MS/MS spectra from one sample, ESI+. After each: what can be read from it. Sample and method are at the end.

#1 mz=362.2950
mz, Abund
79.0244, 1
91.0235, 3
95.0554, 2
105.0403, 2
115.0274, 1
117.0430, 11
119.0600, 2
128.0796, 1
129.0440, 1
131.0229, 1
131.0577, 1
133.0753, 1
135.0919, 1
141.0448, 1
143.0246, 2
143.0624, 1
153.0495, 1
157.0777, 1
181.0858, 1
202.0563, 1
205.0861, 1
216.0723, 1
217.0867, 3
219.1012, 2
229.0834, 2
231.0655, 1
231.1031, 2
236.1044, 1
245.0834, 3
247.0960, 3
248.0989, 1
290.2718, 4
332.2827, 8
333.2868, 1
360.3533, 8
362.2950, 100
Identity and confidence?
Mass differences fit CH2O to 332.2827. Small ions: 141.0448 C9H5N2+, 135.0919 C8H11N2+, 119.0600 C7H7N2+. No confident formula. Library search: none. Observed at 4.7 min.

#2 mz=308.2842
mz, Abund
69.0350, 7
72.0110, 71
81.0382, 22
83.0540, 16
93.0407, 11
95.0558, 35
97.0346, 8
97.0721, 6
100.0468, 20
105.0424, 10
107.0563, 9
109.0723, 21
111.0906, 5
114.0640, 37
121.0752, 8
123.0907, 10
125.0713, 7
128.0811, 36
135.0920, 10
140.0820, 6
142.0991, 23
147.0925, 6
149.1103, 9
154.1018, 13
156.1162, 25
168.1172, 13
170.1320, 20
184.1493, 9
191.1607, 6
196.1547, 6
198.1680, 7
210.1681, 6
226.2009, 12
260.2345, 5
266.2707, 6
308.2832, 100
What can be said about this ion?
No confident formula. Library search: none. Observed at 4.6 min.

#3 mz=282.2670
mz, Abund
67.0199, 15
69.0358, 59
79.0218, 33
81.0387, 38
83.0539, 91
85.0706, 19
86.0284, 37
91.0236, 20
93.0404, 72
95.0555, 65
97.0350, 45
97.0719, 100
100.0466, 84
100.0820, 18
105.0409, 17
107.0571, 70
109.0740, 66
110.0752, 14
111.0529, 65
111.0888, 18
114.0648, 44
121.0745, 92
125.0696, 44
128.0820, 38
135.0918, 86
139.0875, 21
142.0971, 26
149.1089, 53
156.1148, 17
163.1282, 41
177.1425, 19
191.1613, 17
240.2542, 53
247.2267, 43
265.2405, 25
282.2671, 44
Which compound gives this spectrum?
Mass differences fit NH3 to 265.2405. No confident formula. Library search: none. Observed at 4.5 min.

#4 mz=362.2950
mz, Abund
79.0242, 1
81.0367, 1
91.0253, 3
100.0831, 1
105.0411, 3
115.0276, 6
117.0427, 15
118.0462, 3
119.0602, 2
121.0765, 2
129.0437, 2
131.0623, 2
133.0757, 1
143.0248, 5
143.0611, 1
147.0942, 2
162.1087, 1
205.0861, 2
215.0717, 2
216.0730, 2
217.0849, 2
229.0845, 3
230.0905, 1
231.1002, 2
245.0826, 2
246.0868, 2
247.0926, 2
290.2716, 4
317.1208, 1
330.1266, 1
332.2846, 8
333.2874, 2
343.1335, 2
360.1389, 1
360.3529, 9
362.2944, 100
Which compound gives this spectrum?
Mass differences fit CH2O to 332.2846. Small ions: 133.0757 C8H9N2+, 121.0765 C7H9N2+, 119.0602 C7H7N2+. No confident formula. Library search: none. Observed at 4.7 min.

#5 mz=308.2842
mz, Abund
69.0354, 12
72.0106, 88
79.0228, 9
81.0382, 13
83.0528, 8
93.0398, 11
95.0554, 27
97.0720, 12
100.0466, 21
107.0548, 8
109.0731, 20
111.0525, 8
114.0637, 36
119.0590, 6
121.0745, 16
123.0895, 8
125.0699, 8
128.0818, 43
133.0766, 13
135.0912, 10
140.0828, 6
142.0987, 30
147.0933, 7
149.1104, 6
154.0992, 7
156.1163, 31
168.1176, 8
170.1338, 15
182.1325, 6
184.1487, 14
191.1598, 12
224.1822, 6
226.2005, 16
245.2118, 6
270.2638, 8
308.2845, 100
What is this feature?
No confident formula. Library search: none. Observed at 4.6 min.

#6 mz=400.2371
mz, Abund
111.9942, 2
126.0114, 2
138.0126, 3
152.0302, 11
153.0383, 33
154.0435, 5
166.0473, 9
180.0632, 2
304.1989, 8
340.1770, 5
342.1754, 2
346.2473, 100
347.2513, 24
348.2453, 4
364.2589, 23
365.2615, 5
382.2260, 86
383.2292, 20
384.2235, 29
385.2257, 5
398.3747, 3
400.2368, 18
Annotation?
Mass differences fit H2O to 382.2260, HCl to 364.2589. No confident formula. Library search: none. Observed at 5.0 min.

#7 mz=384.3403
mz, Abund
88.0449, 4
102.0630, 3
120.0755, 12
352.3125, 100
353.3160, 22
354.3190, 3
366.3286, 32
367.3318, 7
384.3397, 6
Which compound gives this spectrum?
Mass differences fit H2O to 366.3286, CH4O to 352.3125. No confident formula. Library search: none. Observed at 5.1 min.

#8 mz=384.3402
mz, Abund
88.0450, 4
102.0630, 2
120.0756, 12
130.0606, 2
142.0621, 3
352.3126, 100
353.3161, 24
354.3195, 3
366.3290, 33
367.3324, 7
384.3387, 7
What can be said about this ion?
Mass differences fit H2O to 366.3290, CH4O to 352.3126. No confident formula. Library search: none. Observed at 5.1 min.

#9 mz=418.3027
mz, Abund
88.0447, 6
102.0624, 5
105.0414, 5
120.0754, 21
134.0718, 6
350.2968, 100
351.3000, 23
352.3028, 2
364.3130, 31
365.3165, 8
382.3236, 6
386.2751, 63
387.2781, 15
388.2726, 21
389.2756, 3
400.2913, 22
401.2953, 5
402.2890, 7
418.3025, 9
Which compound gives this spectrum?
Mass differences fit H2O to 400.2913, CH4O to 386.2751. No confident formula. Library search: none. Observed at 4.5 min.

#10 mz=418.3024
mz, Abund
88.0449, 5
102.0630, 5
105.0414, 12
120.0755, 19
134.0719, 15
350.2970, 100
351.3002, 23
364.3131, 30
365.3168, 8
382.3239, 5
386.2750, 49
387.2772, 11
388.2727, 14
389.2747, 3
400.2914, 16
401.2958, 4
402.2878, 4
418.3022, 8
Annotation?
Mass differences fit H2O to 400.2914, CH4O to 386.2750. No confident formula. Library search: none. Observed at 4.4 min.

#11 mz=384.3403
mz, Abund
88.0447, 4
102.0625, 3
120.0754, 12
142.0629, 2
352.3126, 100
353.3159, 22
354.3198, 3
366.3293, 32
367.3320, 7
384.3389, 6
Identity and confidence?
Mass differences fit H2O to 366.3293, CH4O to 352.3126. No confident formula. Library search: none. Observed at 5.1 min.

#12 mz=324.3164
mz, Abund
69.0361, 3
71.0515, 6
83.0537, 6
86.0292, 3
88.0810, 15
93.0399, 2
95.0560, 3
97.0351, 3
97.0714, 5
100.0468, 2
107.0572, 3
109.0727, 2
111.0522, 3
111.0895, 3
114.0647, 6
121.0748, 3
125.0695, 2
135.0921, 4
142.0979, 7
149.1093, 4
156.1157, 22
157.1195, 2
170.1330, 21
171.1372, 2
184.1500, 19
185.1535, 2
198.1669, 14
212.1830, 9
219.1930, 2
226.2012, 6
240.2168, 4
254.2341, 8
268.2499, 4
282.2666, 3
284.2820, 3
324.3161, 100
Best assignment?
No confident formula. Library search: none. Observed at 5.2 min.

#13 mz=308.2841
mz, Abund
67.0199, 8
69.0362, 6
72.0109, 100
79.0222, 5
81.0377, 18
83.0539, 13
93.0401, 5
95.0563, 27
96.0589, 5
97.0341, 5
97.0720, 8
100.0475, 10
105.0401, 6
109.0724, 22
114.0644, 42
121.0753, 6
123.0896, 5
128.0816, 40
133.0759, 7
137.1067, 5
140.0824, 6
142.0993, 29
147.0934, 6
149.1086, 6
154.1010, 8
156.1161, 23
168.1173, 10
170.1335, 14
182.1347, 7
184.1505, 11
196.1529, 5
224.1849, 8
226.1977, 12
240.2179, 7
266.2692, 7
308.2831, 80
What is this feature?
No confident formula. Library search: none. Observed at 4.7 min.

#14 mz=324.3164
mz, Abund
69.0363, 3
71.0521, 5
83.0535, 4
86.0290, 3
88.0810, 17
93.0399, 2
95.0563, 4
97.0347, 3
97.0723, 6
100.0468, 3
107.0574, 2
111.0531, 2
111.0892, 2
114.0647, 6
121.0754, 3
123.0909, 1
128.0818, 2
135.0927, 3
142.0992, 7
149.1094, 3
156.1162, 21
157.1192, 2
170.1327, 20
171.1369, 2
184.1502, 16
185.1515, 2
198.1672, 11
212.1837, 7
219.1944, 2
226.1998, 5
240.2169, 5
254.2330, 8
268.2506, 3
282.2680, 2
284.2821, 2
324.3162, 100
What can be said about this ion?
Small ions: 121.0754 C7H9N2+. No confident formula. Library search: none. Observed at 5.1 min.

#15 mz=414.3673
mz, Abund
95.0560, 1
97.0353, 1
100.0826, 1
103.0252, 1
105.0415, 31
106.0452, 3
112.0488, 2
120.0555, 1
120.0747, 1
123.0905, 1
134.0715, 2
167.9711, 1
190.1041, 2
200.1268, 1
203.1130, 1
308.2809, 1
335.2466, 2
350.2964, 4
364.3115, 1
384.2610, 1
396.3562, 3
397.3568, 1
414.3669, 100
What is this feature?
Mass differences fit H2O to 396.3562. Small ions: 134.0715 C7H8N3+. No confident formula. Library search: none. Observed at 4.7 min.

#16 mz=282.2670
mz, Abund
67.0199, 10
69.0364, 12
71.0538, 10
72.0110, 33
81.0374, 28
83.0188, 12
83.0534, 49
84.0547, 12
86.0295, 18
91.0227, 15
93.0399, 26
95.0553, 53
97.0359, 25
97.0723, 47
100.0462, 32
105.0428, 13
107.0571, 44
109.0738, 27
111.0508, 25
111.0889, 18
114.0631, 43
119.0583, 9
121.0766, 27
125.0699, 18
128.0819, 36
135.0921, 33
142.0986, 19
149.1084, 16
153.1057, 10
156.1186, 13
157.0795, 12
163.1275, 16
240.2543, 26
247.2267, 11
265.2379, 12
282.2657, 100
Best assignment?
No confident formula. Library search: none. Observed at 4.5 min.

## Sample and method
Species: Moorena bouillonii
MS platform: impact HD
Latitude and longitude as deposited: 13.60 N, 144.84 E
Extract: dichloromethane-methanol (2:1)
Shrimp association: shrimp
Setting: Guam
Material: cyanobacterial biomass
Project: Moorena bouillonii extracts
Accession: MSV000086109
